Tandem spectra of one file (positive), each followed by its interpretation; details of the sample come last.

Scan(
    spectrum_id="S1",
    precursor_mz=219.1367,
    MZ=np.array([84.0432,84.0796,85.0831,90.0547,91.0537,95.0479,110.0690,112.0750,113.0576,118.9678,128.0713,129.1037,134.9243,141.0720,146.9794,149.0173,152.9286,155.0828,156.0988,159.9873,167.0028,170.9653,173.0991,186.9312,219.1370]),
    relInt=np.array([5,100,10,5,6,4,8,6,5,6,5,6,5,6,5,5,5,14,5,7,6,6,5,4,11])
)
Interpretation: Low-mass fragments fit 84.0796 C5H10N+. Commonly read as 84.0796 (lysine or pipecolate immonium), though other structures fit. Retention time: 0.9 min.

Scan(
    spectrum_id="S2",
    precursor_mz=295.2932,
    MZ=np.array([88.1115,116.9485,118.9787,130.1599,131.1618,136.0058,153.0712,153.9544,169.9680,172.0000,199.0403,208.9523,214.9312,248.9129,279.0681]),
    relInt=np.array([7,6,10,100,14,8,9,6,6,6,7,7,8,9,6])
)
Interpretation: Low-mass fragments fit 88.1115 C5H14N+. Retention time: 1.6 min.

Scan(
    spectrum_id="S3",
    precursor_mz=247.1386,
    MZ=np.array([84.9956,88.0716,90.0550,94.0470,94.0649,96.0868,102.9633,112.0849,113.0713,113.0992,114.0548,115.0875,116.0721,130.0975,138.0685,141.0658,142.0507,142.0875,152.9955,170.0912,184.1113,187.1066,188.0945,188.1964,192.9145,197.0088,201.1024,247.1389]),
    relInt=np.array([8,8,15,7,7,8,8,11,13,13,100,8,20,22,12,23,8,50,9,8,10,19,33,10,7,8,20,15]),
    ion=["","","C3H8NO2+","","C6H8N+","","","","C5H9N2O+","","C5H8NO2+","C5H11N2O+","C5H10NO2+","C5H12N3O+","","C6H9N2O2+","C6H8NO3+","C7H12NO2+","","","","C8H15N2O3+ (CH4N2O lost)","C8H14NO4+ (CH5N3 lost)","","","","","C9H19N4O4+ (precursor)"]
)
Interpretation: Best ion formula, uncertain: C9H19N4O4+. Class: Carboxylic acids and derivatives. Confidence 0.54. Retention time: 1.7 min.

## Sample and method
MS platform: maXis
Sample metadata: run type: standard; material: synthetic conjugated bile acid mixture (bile acids CA, CDCA, DCA, HDCA, UDCA, muricholic acids with amino acids); method: maXis Q-ToF LC-MS/MS
Project: Synthetic Conjugated Bile Acid Mixtures qtof
Accession: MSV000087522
